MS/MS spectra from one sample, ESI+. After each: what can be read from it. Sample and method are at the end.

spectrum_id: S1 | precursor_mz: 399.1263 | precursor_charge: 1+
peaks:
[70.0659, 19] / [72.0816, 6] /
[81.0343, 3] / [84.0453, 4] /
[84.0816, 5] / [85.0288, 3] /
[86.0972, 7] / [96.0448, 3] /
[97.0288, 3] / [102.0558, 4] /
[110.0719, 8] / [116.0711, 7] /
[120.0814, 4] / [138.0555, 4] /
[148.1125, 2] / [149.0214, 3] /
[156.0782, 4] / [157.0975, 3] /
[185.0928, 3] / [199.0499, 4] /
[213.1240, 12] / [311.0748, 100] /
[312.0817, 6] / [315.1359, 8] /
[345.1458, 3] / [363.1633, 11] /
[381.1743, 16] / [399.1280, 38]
Low-mass fragments fit 116.0711 C5H10NO2+, 110.0719 C5H8N3+, 86.0972 C5H12N+, 72.0816 C4H10N+, 70.0659 C4H8N+. No confident formula. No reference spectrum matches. Retention 6.2 min.

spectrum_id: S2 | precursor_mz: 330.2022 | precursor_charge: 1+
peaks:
[70.0659, 14] <C4H8N+> / [74.0608, 4] <C3H8NO+> /
[86.0972, 53] <C5H12N+> / [116.0712, 100] <C5H10NO2+> /
[120.0661, 3] / [142.1232, 17] <C8H16NO+> /
[152.1074, 3] / [169.1343, 3] /
[183.1133, 2] / [187.1446, 52] <C9H19N2O2+> /
[199.1084, 4] / [215.1397, 20] <C10H19N2O3+> /
[217.1191, 29] <C9H17N2O4+> / [227.1034, 8] <C10H15N2O4+>
[M+H]+ of C15H27N3O5; a weak lead is Ile-Thr-Pro, CCC(C)C(N)C(=O)NC(C(=O)N1CCCC1C(=O)O)C(C)O or something close to it. Class: Carboxylic acids and derivatives. Confidence 0.53. Retention 6.2 min.
Structure candidates for C15H27N3O5 [M+H]+, most likely first: Ile-Thr-Pro, CCC(C)C(N)C(=O)NC(C(=O)N1CCCC1C(=O)O)C(C)O: 0.25; Leu-Thr-Pro, CC(C)CC(N)C(=O)NC(C(=O)N1CCCC1C(=O)O)C(C)O: 0.13; other: 0.62

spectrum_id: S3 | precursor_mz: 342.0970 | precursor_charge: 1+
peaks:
[70.0660, 48] <C4H8N+> / [72.0817, 14] /
[81.0343, 16] <C5H5O+> / [84.0453, 12] <C4H6NO+> /
[84.0816, 10] / [86.0972, 39] /
[102.0556, 13] <C4H8NO2+> / [110.0719, 17] /
[116.0714, 8] / [121.0653, 26] <C8H9O+> /
[126.0916, 8] / [156.0777, 10] /
[210.0912, 9] / [237.0784, 9] /
[238.0874, 38] <C15H12NO2+> / [239.1762, 17] /
[245.1133, 17] / [246.1133, 7] /
[265.0737, 11] <C16H11NO3+•> / [266.0816, 32] <C16H12NO3+> /
[268.0614, 100] <C15H10NO4+> / [268.0955, 9] /
[278.0803, 10] / [284.0926, 21] <C16H14NO4+> /
[296.0904, 14] / [306.1365, 17] /
[324.0880, 18] <C18H14NO5+> / [324.1453, 67]
Likely formula C18H15NO6 ([M+H]+, ion C18H16NO6+). Confidence 0.83. Retention 6.2 min.

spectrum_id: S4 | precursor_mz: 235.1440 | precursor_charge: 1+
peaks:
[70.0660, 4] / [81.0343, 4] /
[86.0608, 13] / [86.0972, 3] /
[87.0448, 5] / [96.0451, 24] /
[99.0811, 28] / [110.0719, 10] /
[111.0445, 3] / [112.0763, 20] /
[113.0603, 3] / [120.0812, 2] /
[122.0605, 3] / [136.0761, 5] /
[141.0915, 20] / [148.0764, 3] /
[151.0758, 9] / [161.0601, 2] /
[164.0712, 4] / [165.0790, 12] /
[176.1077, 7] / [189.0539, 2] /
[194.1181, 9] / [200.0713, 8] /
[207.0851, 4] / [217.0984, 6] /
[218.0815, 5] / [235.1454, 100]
Low-mass fragments fit 141.0915 C8H13O2+, 136.0761 C8H10NO+, 122.0605 C7H8NO+, 120.0812 C8H10N+, 113.0603 C6H9O2+, 112.0763 C6H10NO+, 111.0445 C6H7O2+, 99.0811 C6H11O+, 96.0451 C5H6NO+, 87.0448 C4H7O2+, 86.0972 C5H12N+, 86.0608 C4H8NO+, 81.0343 C5H5O+, 70.0660 C4H8N+. Candidate ion formulas, none certain: C13H19N2O2+, score 0.47. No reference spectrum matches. Retention 6.2 min.

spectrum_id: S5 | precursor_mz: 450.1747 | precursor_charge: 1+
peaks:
[50.0183, 2] / [70.0659, 15] <C4H8N+> /
[72.0815, 6] <C4H10N+> / [73.0289, 2] <C3H5O2+> /
[81.0341, 4] <C5H5O+> / [84.0453, 4] <C4H6NO+> /
[84.0814, 4] <C5H10N+> / [85.0291, 3] <C4H5O2+> /
[86.0972, 9] <C5H12N+> / [97.0290, 3] <C5H5O2+> /
[110.0719, 6] <C5H8N3+> / [111.0444, 2] <C6H7O2+> /
[115.0392, 2] / [116.0714, 5] <C5H10NO2+> /
[123.0447, 3] <C7H7O2+> / [127.0391, 2] /
[128.0705, 2] <C6H10NO2+> / [130.0502, 2] /
[136.0759, 2] <C8H10NO+> / [144.1025, 3] <C7H14NO2+> /
[156.0776, 3] <C6H10N3O2+> / [162.0761, 3] <C6H12NO4+> /
[185.1656, 2] <C10H21N2O+> / [230.1391, 3] /
[270.1251, 6] <C15H16N3O2+> / [288.1238, 25] <C12H19KN5O+> /
[432.1753, 9] / [450.1790, 100] <C18H29KN5O6+ (precursor)>
Tentative composition C18H29KN5O6+. This ion alone may not settle the call. Confidence 0.67. Retention 6.2 min.

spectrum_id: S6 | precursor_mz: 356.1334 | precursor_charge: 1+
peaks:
[70.0660, 100] <C4H8N+> / [72.0816, 18] <C4H10N+> /
[81.0342, 21] <C5H5O+> / [84.0451, 21] <C4H6NO+> /
[86.0972, 60] <C5H12N+> / [106.0506, 13] <C3H8NO3+> /
[110.0721, 14] / [116.0712, 40] <C5H10NO2+> /
[130.0869, 11] <C6H12NO2+> / [131.1185, 19] /
[137.0603, 26] <C8H9O2+> / [156.0774, 16] /
[164.1071, 21] <C10H14NO+> / [181.0977, 24] /
[199.1076, 15] / [209.0926, 22] /
[222.0586, 10] / [227.1029, 17] /
[239.1761, 13] / [242.1510, 13] /
[291.1349, 14] / [308.1689, 13] /
[309.1823, 20] / [320.1133, 13] <C16H18NO6+> /
[338.1216, 18] / [338.1677, 15] /
[339.1554, 12] / [356.1318, 32] <C16H22NO8+ (precursor)>
Tentative composition C16H22NO8+. This ion alone may not settle the call. Confidence 0.80. Retention 6.2 min.

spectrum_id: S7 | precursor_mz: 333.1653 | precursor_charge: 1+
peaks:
[70.0659, 22] <C4H8N+> / [72.0816, 17] <C4H10N+> /
[81.0342, 12] <C5H5O+> / [84.0451, 8] <C4H6NO+> /
[84.0815, 7] <C5H10N+> / [86.0972, 100] <C5H12N+> /
[87.1006, 11] / [102.0559, 9] <C4H8NO2+> /
[110.0718, 11] / [112.1128, 14] <C7H14N+> /
[116.0710, 5] <C5H10NO2+> / [130.0504, 17] <C5H8NO3+> /
[130.0868, 5] <C6H12NO2+> / [156.0775, 7] /
[157.1337, 6] <C8H17N2O+> / [158.1181, 89] <C8H16NO2+> /
[174.0768, 8] <C7H12NO4+> / [185.1654, 9] <C10H21N2O+> /
[186.1688, 14] / [194.0813, 7] /
[204.0661, 7] <C11H10NO3+> / [216.1238, 10] <C10H18NO4+> /
[220.0822, 47] <C8H14NO6+> / [287.1070, 5] /
[287.1620, 36] <C13H23N2O5+> / [315.0994, 5] /
[315.1376, 12] / [317.1519, 10]
Likely formula C14H24N2O7 ([M+H]+, ion C14H25N2O7+). Confidence 0.84. Retention 6.2 min.

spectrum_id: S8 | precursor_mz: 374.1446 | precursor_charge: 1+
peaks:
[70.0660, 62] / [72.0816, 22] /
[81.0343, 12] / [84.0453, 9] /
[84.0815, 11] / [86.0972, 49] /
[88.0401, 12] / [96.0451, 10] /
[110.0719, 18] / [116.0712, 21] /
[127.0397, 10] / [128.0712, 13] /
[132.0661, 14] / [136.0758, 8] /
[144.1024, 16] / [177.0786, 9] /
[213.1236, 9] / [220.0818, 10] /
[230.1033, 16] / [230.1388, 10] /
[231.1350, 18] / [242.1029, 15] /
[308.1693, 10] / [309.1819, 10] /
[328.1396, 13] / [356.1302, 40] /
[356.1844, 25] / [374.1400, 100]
Precursor loses CH2O2 to 328.1396, C5H8O4 to 242.1029. Low-mass fragments fit 144.1024 C7H14NO2+, 132.0661 C5H10NO3+, 128.0712 C6H10NO2+, 127.0397 C6H7O3+, 116.0712 C5H10NO2+, 110.0719 C5H8N3+, 96.0451 C5H6NO+, 88.0401 C3H6NO2+, 86.0972 C5H12N+, 84.0815 C5H10N+, 84.0453 C4H6NO+, 81.0343 C5H5O+, 72.0816 C4H10N+, 70.0660 C4H8N+. No confident formula. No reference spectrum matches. Retention 6.2 min.

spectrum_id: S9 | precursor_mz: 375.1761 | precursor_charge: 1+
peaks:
[70.0659, 25] <C4H8N+> / [72.0816, 17] <C4H10N+> /
[81.0343, 7] <C5H5O+> / [84.0816, 7] <C5H10N+> /
[85.0292, 8] <C4H5O2+> / [86.0972, 80] <C5H12N+> /
[88.0401, 12] <C3H6NO2+> / [96.0451, 26] <C5H6NO+> /
[110.0719, 7] / [121.0654, 14] <C8H9O+> /
[127.0395, 7] <C6H7O3+> / [128.0711, 9] <C6H10NO2+> /
[136.0763, 7] <C8H10NO+> / [164.1076, 32] <C10H14NO+> /
[180.1025, 12] <C10H14NO2+> / [194.1188, 9] <C11H16NO2+> /
[195.1133, 9] <C10H15N2O2+> / [196.0979, 15] <C10H14NO3+> /
[196.1336, 19] <C11H18NO2+> / [212.1291, 15] <C11H18NO3+> /
[213.1241, 40] <C10H17N2O3+> / [230.1396, 41] <C11H20NO4+> /
[231.1714, 12] <C11H23N2O3+> / [263.1762, 10] <C15H23N2O2+> /
[287.1245, 15] <C12H19N2O6+> / [309.1820, 100] /
[339.1946, 20] / [357.2046, 27]
Tentative composition C16H27N2O8+. This ion alone may not settle the call. Confidence 0.74. Retention 6.2 min.

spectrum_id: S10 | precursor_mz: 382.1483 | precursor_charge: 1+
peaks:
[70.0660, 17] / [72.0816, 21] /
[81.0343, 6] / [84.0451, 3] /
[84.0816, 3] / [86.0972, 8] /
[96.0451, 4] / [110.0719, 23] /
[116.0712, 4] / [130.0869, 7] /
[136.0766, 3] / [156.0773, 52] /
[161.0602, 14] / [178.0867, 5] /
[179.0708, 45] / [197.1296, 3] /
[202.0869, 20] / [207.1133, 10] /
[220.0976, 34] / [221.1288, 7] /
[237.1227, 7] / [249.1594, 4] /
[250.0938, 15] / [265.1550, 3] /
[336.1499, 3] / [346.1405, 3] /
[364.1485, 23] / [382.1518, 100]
Precursor loses C6H10O5 to 220.0976, C6H12O6 to 202.0869, C8H13NO5 to 179.0708. Low-mass fragments fit 156.0773 C6H10N3O2+, 136.0766 C8H10NO+, 130.0869 C6H12NO2+, 116.0712 C5H10NO2+, 110.0719 C5H8N3+, 96.0451 C5H6NO+, 86.0972 C5H12N+, 84.0816 C5H10N+, 84.0451 C4H6NO+, 81.0343 C5H5O+, 72.0816 C4H10N+, 70.0660 C4H8N+. No confident formula. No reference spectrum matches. Retention 6.2 min.

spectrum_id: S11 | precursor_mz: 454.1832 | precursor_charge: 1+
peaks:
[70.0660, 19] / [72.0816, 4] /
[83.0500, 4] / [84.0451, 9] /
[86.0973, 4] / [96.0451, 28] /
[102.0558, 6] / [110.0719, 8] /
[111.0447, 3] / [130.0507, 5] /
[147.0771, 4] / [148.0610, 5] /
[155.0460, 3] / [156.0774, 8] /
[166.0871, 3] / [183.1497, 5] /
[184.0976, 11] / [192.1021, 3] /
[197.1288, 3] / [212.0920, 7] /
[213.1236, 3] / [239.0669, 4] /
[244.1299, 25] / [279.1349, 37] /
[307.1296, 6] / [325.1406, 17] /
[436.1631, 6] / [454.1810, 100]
Low-mass fragments fit 156.0774 C6H10N3O2+, 155.0460 C6H7N2O3+, 148.0610 C5H10NO4+, 147.0771 C5H11N2O3+, 130.0507 C5H8NO3+, 111.0447 C6H7O2+, 110.0719 C5H8N3+, 102.0558 C4H8NO2+, 96.0451 C5H6NO+, 86.0973 C5H12N+, 84.0451 C4H6NO+, 83.0500 C5H7O+, 72.0816 C4H10N+, 70.0660 C4H8N+. No confident formula. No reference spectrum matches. Retention 6.2 min.

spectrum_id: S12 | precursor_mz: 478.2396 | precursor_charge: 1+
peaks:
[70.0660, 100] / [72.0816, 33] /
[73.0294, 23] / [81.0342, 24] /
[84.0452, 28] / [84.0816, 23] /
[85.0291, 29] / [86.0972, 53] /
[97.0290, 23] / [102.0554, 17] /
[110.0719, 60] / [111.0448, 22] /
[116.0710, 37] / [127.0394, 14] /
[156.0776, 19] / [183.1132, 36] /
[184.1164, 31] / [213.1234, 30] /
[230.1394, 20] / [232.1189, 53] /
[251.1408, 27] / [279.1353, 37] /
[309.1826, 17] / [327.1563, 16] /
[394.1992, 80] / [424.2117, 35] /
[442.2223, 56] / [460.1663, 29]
Low-mass fragments fit 156.0776 C6H10N3O2+, 127.0394 C6H7O3+, 116.0710 C5H10NO2+, 111.0448 C6H7O2+, 110.0719 C5H8N3+, 102.0554 C4H8NO2+, 97.0290 C5H5O2+, 86.0972 C5H12N+, 85.0291 C4H5O2+, 84.0816 C5H10N+, 84.0452 C4H6NO+, 81.0342 C5H5O+, 73.0294 C3H5O2+, 72.0816 C4H10N+, 70.0660 C4H8N+. No confident formula. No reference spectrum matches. Retention 6.2 min.

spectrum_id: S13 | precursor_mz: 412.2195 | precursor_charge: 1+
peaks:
[70.0659, 15] <C4H8N+> / [72.0816, 9] <C4H10N+> /
[81.0343, 3] / [84.0451, 4] <C4H6NO+> /
[84.0815, 4] / [86.0972, 43] <C5H12N+> /
[97.0291, 2] / [110.0719, 47] <C5H8N3+> /
[111.0446, 3] / [116.0713, 6] <C5H10NO2+> /
[130.0866, 4] <C6H12NO2+> / [156.0773, 100] <C6H10N3O2+> /
[183.1134, 5] <C9H15N2O2+> / [195.1131, 3] /
[211.1446, 9] <C11H19N2O2+> / [213.1243, 2] /
[250.1054, 2] / [251.1487, 4] /
[267.0984, 3] / [269.1613, 5] <C12H21N4O3+> /
[281.0878, 3] / [322.1885, 12] <C15H24N5O3+> /
[364.2006, 3] / [376.1412, 3] /
[376.1980, 3] / [394.1533, 5] /
[394.2176, 5] / [412.2151, 21]
Likely formula C18H29N5O6 ([M+H]+, ion C18H30N5O6+). Confidence 0.72. Retention 6.2 min.

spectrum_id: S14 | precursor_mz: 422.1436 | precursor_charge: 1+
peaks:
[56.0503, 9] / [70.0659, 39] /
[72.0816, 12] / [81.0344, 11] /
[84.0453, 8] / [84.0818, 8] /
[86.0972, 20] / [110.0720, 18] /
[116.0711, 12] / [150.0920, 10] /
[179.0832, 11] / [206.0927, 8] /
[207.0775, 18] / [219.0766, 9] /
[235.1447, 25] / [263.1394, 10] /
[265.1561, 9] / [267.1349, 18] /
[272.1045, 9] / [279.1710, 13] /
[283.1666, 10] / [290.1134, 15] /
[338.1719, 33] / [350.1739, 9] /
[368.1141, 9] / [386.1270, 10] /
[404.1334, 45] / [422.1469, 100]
Precursor loses 3 H2O to 368.1141. Low-mass fragments fit 150.0920 C9H12NO+, 116.0711 C5H10NO2+, 110.0720 C5H8N3+, 86.0972 C5H12N+, 84.0453 C4H6NO+, 81.0344 C5H5O+, 72.0816 C4H10N+, 70.0659 C4H8N+, 56.0503 C3H6N+. No confident formula. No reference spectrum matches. Retention 6.2 min.

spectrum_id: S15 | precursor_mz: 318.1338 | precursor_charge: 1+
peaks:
[70.0659, 12] <C4H8N+> / [72.0816, 11] <C4H10N+> /
[85.0292, 7] <C4H5O2+> / [86.0972, 53] <C5H12N+> /
[88.0401, 13] <C3H6NO2+> / [95.0499, 22] <C6H7O+> /
[123.0446, 76] <C7H7O2+> / [125.0477, 50] <C6H7NO2+•> /
[126.0557, 7] <C6H8NO2+> / [127.0396, 12] <C6H7O3+> /
[132.1024, 9] <C6H14NO2+> / [138.0554, 9] <C7H8NO2+> /
[141.0551, 7] <C7H9O3+> / [144.1024, 30] <C7H14NO2+> /
[173.1290, 8] / [178.0869, 48] <C10H12NO2+> /
[184.0611, 7] <C8H10NO4+> / [185.0687, 10] /
[194.1180, 62] <C11H16NO2+> / [201.1239, 11] /
[210.1133, 8] <C11H16NO3+> / [212.1287, 19] /
[222.1129, 8] <C12H16NO3+> / [240.1238, 42] /
[254.1393, 10] / [258.1352, 7] /
[272.1500, 100] / [300.1460, 34]
Tentative composition C17H20NO5+. The call may need more than this one scan. Confidence 0.73. Retention 6.2 min.
Structure candidates for C17H19NO5 [M+H]+, most likely first: CC(C)C(NC(=O)C=CC=Cc1ccc2c(c1)OCO2)C(=O)O: 0.14; CC(CCNC(=O)C=CC=Cc1ccc2c(c1)OCO2)C(=O)O (in silico): 0.04; other: 0.82

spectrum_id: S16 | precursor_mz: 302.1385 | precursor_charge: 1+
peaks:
[70.0659, 3] <C4H8N+> / [72.0816, 4] <C4H10N+> /
[84.0815, 2] <C5H10N+> / [86.0972, 11] <C5H12N+> /
[87.0448, 11] <C4H7O2+> / [97.0290, 1] /
[102.0920, 3] <C5H12NO+> / [111.0448, 1] /
[116.0711, 1] / [123.1173, 1] /
[128.1075, 6] <C7H14NO+> / [129.1028, 2] /
[130.0867, 5] <C6H12NO2+> / [136.0763, 1] /
[147.1133, 7] / [156.1024, 1] <C8H14NO2+> /
[158.0815, 1] <C7H12NO3+> / [185.0843, 1] /
[185.1655, 7] / [189.1241, 1] /
[198.0917, 1] / [208.0973, 1] <C11H14NO3+> /
[213.1601, 1] / [216.1026, 29] <C13H14NO2+> /
[217.1057, 1] / [241.1337, 1] /
[271.1210, 3] <C16H17NO3+•> / [302.1396, 100] <C17H20NO4+ (precursor)>
Tentative composition C17H20NO4+. Confidence 0.72. Retention 6.2 min.

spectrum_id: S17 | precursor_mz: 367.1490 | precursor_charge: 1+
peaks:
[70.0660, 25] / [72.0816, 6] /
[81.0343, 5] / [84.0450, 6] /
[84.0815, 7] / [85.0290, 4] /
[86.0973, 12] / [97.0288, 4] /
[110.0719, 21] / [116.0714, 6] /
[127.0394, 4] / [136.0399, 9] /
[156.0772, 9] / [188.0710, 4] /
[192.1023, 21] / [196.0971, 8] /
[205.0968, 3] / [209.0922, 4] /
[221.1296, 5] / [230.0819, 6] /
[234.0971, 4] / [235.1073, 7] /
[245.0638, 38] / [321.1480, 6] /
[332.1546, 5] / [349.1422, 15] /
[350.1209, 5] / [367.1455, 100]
Precursor loses C5H8O4 to 235.1073. Low-mass fragments fit 156.0772 C6H10N3O2+, 127.0394 C6H7O3+, 116.0714 C5H10NO2+, 110.0719 C5H8N3+, 97.0288 C5H5O2+, 86.0973 C5H12N+, 85.0290 C4H5O2+, 84.0815 C5H10N+, 84.0450 C4H6NO+, 81.0343 C5H5O+, 72.0816 C4H10N+, 70.0660 C4H8N+. No confident formula. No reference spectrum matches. Retention 6.2 min.

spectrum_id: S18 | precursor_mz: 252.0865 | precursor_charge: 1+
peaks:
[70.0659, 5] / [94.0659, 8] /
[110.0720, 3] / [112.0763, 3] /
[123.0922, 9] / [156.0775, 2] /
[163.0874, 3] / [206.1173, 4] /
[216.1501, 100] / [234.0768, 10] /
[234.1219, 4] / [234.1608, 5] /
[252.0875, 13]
Composition C12H14NO5+; not identified further. This ion alone may not settle the call. Some main peaks are unassigned, so the spectrum may be mixed. Retention 6.2 min.

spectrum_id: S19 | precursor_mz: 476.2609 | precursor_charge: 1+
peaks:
[70.0660, 45] <C4H8N+> / [72.0817, 20] <C4H10N+> /
[84.0450, 12] <C4H6NO+> / [84.0816, 11] <C5H10N+> /
[85.0292, 9] <C4H5O2+> / [86.0972, 32] <C5H12N+> /
[110.0718, 24] <C5H8N3+> / [111.0447, 10] <C6H7O2+> /
[116.0712, 43] <C5H10NO2+> / [138.0557, 14] <C7H8NO2+> /
[148.0610, 12] <C5H10NO4+> / [156.0774, 10] <C6H10N3O2+> /
[182.1190, 9] <C10H16NO2+> / [183.1133, 9] <C9H15N2O2+> /
[198.1130, 25] <C10H16NO3+> / [216.1239, 64] <C10H18NO4+> /
[234.1342, 31] <C10H20NO5+> / [249.1605, 77] <C14H21N2O2+> /
[251.1761, 11] <C14H23N2O2+> / [277.1558, 78] /
[279.1713, 26] <C15H23N2O3+> / [297.1819, 100] <C15H25N2O4+> /
[307.1674, 20] / [315.1926, 29] <C15H27N2O5+> /
[325.1771, 27] <C16H25N2O5+> / [343.1879, 9] <C16H27N2O6+> /
[350.1247, 17] / [392.2181, 13]
Likely formula C21H37N3O9 ([M+H]+, ion C21H38N3O9+). This scan alone may not settle the call. Confidence 0.76. Retention 6.2 min.

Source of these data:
Source given for the study: cereal vinegar sediment (food)
MS platform: Q Exactive HF-X
Preparation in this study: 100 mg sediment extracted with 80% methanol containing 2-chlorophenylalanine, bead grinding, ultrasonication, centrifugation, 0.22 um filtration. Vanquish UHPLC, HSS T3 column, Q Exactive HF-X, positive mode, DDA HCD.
Extract: 80% methanol
Method: positive mode, HSS T3, Q Exactive HF-X
Material: cereal vinegar sediment
Dataset: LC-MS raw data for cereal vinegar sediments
